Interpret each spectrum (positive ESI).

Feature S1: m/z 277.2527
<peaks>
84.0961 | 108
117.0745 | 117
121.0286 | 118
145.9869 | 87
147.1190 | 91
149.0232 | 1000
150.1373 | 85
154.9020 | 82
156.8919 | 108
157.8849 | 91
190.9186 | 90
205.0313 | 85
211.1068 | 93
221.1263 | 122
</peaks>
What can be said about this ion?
Ion formula probably C19H33O+. A better scan would help confirm this. Some main peaks are unassigned, so the spectrum may be mixed. Retention 662 s.

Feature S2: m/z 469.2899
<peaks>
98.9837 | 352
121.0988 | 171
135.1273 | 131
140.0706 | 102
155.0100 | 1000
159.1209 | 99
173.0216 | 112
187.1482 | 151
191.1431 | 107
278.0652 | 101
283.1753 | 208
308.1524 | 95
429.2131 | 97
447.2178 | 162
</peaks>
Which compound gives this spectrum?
Ion formula probably C22H46O8P+. A better scan would help confirm this. Retention 616 s.
Annotated peaks: 191.1431 = C13H19O+ | 187.1482 = C14H19+ | 155.0100 = C3H8O5P+ | 98.9837 = H4O4P+

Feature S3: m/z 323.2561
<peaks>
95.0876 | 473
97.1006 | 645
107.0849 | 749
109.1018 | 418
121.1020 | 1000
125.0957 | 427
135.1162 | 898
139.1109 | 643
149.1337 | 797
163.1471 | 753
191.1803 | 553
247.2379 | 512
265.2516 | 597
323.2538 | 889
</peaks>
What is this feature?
Ion formula probably C18H36NaO3+. Retention 620 s.
Chance of each structure for C18H36O3 [M+Na]+: 18-hydroxyoctadecanoic acid, O=C(O)CCCCCCCCCCCCCCCCCO (0.24) | 10(S)-Hydroxyoctadecanoic acid, CCCCCCCCC(O)CCCCCCCCC(=O)O (0.11) | 9-hydroxy-octadecanoate, CCCCCCCCCC(O)CCCCCCCC(=O)O (0.04) | 11-Hydroxystearic acid, CCCCCCCC(O)CCCCCCCCCC(=O)O (0.04) | not listed (0.57)
Annotated peaks: 323.2538 = precursor | 149.1337 = C11H17+ | 135.1162 = C10H15+ | 125.0957 = C8H13O+ | 121.1020 = C9H13+ | 109.1018 = C8H13+ | 97.1006 = C7H13+

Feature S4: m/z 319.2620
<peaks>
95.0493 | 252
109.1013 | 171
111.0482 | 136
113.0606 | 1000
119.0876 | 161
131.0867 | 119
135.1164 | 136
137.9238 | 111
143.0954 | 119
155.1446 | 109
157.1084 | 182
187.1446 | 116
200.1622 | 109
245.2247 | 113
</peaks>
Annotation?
Ion formula probably C21H35O2+. Retention 695 s.
Chance of each structure for C21H34O2 [M+H]+: 3alpha-hydroxy-5alpha-pregnan-20-one, CC(=O)C1CCC2C3CCC4CC(O)CCC4(C)C3CCC12C (0.25) | CC(=O)OC1CCC2C3CCC4CCCCC4(C)C3CCC12C (0.07) | CC1CC(=O)CC2CCC3C(CCC4(C)C3CCC4(C)O)C12C (0.03) | not listed (0.65)
Annotated peaks: 245.2247 = C18H29+ (C3H6O2 lost) | 155.1446 = C10H19O+ | 135.1164 = C10H15+ | 131.0867 = C10H11+ | 113.0606 = C6H9O2+ | 109.1013 = C8H13+ | 95.0493 = C6H7O+

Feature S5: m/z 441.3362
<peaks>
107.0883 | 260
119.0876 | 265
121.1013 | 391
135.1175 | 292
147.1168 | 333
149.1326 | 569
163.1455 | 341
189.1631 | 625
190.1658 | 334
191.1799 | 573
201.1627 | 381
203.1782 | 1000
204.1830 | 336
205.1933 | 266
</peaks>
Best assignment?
Composition C29H45O3+; not identified further. A better scan would help confirm this. Retention 690 s.
Annotated peaks: 205.1933 = C15H25+ | 203.1782 = C15H23+ | 201.1627 = C15H21+ | 191.1799 = C14H23+ | 189.1631 = C14H21+ | 149.1326 = C11H17+ | 147.1168 = C11H15+ | 135.1175 = C10H15+ | 121.1013 = C9H13+

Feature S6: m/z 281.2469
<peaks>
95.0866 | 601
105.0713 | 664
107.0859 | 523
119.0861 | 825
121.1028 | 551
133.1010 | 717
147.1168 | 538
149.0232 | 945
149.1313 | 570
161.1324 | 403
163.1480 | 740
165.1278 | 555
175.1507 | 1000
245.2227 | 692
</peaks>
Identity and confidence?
Composition C18H33O2+; not identified further. Retention 712 s.
Annotated peaks: 165.1278 = C11H17O+ | 163.1480 = C12H19+ | 149.1313 = C11H17+ | 147.1168 = C11H15+ | 133.1010 = C10H13+ | 121.1028 = C9H13+ | 119.0861 = C9H11+ | 107.0859 = C8H11+ | 105.0713 = C8H9+ | 95.0866 = C7H11+

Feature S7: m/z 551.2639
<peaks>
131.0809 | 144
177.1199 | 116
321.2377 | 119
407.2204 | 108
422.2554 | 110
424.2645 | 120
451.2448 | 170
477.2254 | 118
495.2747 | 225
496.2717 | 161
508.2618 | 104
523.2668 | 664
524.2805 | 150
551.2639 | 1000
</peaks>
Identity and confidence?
Precursor loses CO to 523.2668, HNCO to 508.2618. No confident formula. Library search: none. Retention 657 s.

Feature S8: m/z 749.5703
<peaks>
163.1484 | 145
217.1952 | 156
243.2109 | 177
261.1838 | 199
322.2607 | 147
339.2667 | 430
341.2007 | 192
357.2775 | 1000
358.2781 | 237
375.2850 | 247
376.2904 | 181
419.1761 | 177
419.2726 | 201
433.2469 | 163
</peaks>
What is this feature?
Ion formula probably C48H77O6+. Retention 616 s.
Annotated peaks: 375.2850 = C24H39O3+ | 357.2775 = C24H37O2+ | 339.2667 = C24H35O+ | 261.1838 = C17H25O2+ | 243.2109 = C18H27+ | 217.1952 = C16H25+ | 163.1484 = C12H19+

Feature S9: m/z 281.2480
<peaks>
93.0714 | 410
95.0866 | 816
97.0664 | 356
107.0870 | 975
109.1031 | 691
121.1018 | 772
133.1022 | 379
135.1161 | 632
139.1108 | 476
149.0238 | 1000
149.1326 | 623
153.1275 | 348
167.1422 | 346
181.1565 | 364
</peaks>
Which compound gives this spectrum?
Composition C18H33O2+; not identified further. Retention 641 s.
Annotated peaks: 181.1565 = C12H21O+ | 167.1422 = C11H19O+ | 153.1275 = C10H17O+ | 149.1326 = C11H17+ | 139.1108 = C9H15O+ | 135.1161 = C10H15+ | 133.1022 = C10H13+ | 121.1018 = C9H13+ | 107.0870 = C8H11+ | 97.0664 = C6H9O+ | 95.0866 = C7H11+ | 93.0714 = C7H9+

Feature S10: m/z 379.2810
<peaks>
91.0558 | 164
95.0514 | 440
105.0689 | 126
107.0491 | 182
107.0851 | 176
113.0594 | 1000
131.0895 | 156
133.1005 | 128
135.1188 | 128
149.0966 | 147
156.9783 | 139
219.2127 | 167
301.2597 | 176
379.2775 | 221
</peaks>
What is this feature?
Ion formula probably C23H39O4+. A better scan would help confirm this. Retention 706 s.

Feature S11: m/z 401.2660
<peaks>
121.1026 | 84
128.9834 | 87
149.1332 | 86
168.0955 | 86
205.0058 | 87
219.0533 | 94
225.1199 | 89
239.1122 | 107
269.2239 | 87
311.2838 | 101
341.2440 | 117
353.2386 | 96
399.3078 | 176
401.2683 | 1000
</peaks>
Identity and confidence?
Ion formula probably C23H38NaO4+. A better scan would help confirm this. Retention 688 s.

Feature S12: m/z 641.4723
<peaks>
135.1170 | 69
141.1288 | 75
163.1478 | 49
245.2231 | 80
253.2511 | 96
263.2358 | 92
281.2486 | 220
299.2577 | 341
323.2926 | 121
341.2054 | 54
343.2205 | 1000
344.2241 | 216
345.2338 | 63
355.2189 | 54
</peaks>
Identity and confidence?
Small ions: 141.1288 C9H17O+. Ranked ion formulas (unconfirmed): C35H65N2O8+ (93% of fragment height). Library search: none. Retention 644 s.

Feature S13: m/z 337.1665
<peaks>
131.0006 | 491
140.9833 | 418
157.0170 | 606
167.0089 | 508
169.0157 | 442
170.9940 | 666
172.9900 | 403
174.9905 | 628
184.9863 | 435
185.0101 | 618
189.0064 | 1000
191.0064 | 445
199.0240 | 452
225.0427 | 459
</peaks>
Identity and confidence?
Reads as metal adduct ion. Retention 713 s.

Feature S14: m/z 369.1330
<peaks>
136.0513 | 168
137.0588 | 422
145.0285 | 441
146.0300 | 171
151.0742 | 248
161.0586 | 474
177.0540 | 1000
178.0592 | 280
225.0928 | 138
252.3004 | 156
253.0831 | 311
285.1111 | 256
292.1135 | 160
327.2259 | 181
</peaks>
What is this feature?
Ion C21H21O6+, likely [M+H]+ of C21H20O6; structure open. Retention 592 s.
Chance of each structure for C21H20O6 [M+H]+: COc1ccc(C=CC(=O)CC(=O)C=Cc2ccc(O)c(OC)c2)cc1O (0.14) | COc1cc(C=CC(=O)CC(=O)C=Cc2ccc(O)c(CO)c2)ccc1O (0.06) | 1,7-bis(3-hydroxy-4-methoxyphenyl)hepta-1,6-diene-3,5-dione, COc1ccc(C=CC(=O)CC(=O)C=Cc2ccc(OC)c(O)c2)cc1O (0.05) | curcumin, COc1cc(C=CC(=O)CC(=O)C=Cc2ccc(O)c(OC)c2)ccc1O (0.05) | COc1ccc(C=CC(=O)CC(=O)C=Cc2cccc(O)c2OC)cc1O (0.04) | not listed (0.66)
Annotated peaks: 285.1111 = C17H17O4+ (C4H4O2 lost) | 253.0831 = C16H13O3+ | 225.0928 = C15H13O2+ | 177.0540 = C10H9O3+ | 161.0586 = C10H9O2+ | 151.0742 = C9H11O2+ | 145.0285 = C9H5O2+ | 137.0588 = C8H9O2+

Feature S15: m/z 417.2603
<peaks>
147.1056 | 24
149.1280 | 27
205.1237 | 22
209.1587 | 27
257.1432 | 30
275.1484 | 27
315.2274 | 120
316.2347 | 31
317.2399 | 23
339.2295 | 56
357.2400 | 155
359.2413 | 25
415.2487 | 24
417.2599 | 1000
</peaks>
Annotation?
Ion formula probably C23H38NaO5+. A better scan would help confirm this. Retention 594 s.

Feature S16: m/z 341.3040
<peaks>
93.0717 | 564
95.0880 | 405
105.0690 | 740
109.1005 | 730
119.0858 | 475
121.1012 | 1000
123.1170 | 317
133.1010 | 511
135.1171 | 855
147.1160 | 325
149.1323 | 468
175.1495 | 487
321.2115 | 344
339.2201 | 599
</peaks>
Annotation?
Ion C21H41O3+, likely [M+H]+ of C21H40O3; structure open. Retention 635 s.
Annotated peaks: 175.1495 = C13H19+ | 149.1323 = C11H17+ | 147.1160 = C11H15+ | 135.1171 = C10H15+ | 133.1010 = C10H13+ | 123.1170 = C9H15+ | 121.1012 = C9H13+ | 119.0858 = C9H11+ | 109.1005 = C8H13+ | 105.0690 = C8H9+

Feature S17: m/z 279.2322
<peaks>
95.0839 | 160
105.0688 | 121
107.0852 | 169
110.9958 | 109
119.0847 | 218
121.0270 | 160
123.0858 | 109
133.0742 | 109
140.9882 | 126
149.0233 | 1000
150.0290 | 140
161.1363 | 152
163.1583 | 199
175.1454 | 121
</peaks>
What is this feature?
Composition C18H31O2+; not identified further. A better scan would help confirm this. Some main peaks are unassigned, so the spectrum may be mixed. Retention 710 s.

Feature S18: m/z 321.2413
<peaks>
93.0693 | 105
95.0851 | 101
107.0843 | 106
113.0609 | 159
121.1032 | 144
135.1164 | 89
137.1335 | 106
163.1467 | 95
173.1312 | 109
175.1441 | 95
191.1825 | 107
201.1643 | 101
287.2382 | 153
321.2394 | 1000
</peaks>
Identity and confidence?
Ion formula probably C20H33O3+. Retention 639 s.

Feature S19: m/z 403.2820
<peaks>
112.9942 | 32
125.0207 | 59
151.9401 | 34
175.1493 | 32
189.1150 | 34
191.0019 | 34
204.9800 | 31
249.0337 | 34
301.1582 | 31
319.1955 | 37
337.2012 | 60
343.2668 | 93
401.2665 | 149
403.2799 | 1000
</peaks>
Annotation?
Ion formula probably C25H39O4+. A better scan would help confirm this. Retention 714 s.

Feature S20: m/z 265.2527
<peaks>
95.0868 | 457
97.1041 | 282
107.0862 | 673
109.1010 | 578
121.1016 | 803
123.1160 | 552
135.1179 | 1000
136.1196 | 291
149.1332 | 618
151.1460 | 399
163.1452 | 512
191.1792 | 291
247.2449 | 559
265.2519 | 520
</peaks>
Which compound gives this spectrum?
Ion formula probably C18H33O+. Retention 620 s.

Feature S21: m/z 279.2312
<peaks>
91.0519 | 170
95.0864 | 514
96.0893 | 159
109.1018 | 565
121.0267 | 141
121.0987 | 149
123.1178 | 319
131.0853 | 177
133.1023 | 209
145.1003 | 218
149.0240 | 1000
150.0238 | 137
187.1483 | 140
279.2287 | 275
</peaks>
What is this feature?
Composition C18H31O2+; not identified further. Some main peaks are unassigned, so the spectrum may be mixed. Retention 671 s.

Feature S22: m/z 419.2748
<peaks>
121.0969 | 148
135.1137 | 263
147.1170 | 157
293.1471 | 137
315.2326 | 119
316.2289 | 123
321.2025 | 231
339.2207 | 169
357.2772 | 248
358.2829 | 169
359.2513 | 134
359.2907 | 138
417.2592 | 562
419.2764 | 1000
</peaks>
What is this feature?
Precursor loses C2H4O2 to 359.2513. No confident formula. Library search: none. Retention 618 s.

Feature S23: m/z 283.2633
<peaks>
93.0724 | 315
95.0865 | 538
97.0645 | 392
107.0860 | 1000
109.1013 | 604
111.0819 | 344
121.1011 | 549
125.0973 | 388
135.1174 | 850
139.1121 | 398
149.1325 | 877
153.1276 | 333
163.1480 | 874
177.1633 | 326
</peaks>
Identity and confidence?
Ion formula probably C18H35O2+. A better scan would help confirm this. Retention 639 s.
Annotated peaks: 153.1276 = C10H17O+ | 149.1325 = C11H17+ | 139.1121 = C9H15O+ | 135.1174 = C10H15+ | 125.0973 = C8H13O+ | 121.1011 = C9H13+ | 111.0819 = C7H11O+ | 109.1013 = C8H13+ | 107.0860 = C8H11+ | 97.0645 = C6H9O+ | 95.0865 = C7H11+

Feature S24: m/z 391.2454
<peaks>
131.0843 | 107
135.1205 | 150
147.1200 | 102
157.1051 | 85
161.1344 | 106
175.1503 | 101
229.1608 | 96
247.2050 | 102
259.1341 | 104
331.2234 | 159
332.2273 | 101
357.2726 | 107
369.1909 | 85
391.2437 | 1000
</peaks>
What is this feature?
Ion formula probably C21H36NaO5+. A better scan would help confirm this. Retention 612 s.

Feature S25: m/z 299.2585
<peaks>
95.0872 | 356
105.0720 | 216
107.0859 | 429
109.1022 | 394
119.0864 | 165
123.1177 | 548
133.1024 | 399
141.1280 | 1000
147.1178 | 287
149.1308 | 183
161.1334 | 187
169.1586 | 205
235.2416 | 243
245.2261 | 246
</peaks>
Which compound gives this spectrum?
Ion formula probably C18H35O3+. A better scan would help confirm this. Retention 639 s.
Annotated peaks: 245.2261 = C18H29+ (3 H2O lost) | 235.2416 = C17H31+ (CH2O2 + H2O lost) | 169.1586 = C11H21O+ | 161.1334 = C12H17+ | 149.1308 = C11H17+ | 147.1178 = C11H15+ | 141.1280 = C9H17O+ | 133.1024 = C10H13+ | 123.1177 = C9H15+ | 119.0864 = C9H11+ | 109.1022 = C8H13+ | 107.0859 = C8H11+ | 95.0872 = C7H11+

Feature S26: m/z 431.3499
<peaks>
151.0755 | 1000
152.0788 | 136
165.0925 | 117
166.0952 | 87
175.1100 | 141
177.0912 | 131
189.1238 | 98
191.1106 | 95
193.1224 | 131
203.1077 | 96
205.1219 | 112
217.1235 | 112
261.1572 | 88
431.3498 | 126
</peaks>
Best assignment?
Ion C28H47O3+, likely [M+H]+ of C28H46O3; structure open. Class: Prenol lipids. A better scan would help confirm this. Retention 654 s.
Chance of each structure for C28H46O3 [M+H]+: Cc1c(O)cc2c(c1C)OC(C)(C(=O)CCC(C)CCCC(C)CCCC(C)C)CC2 (in silico) (0.07) | Cc1c(O)cc2c(c1C)OC(C)(CCCC(C)CCCC(C)CCCC(C)C)CC2=O (0.04) | not listed (0.89)
Annotated peaks: 217.1235 = C14H17O2+ | 205.1219 = C13H17O2+ | 203.1077 = C13H15O2+ | 193.1224 = C12H17O2+ | 177.0912 = C11H13O2+ | 175.1100 = C12H15O+ | 165.0925 = C10H13O2+ | 151.0755 = C9H11O2+

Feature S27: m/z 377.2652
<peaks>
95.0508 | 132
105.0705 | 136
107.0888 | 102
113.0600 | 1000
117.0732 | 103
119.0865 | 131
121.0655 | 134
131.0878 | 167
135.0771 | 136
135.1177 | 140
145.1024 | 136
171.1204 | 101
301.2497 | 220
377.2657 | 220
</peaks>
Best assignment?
Small ions: 135.1177 C10H15+, 95.0508 C6H7O+. Ranked ion formulas (unconfirmed): C18H37N2O6+ (74% of fragment height). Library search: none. Retention 701 s.

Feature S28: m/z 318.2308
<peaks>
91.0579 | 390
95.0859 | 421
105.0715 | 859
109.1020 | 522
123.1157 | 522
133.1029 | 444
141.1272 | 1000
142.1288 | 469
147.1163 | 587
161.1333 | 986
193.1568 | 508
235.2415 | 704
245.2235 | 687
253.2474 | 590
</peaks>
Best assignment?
Small ions: 109.1020 C8H13+, 95.0859 C7H11+. No confident formula. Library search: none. Retention 648 s.

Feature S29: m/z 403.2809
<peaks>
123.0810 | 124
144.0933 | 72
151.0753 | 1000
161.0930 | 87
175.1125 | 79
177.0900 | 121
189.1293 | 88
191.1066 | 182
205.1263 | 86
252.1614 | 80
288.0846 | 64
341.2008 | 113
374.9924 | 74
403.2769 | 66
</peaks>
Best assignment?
Ion formula probably C25H39O4+. A better scan would help confirm this. Retention 667 s.
Annotated peaks: 191.1066 = C12H15O2+ | 189.1293 = C13H17O+ | 177.0900 = C11H13O2+ | 175.1125 = C12H15O+ | 151.0753 = C9H11O2+ | 123.0810 = C8H11O+

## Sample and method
Source: Homo sapiens
Instrument: maXis
Study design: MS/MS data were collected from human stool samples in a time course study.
Method: maXis instrument, MS/MS
Material: stool
Study: Human Stool Study from Human Stool
MassIVE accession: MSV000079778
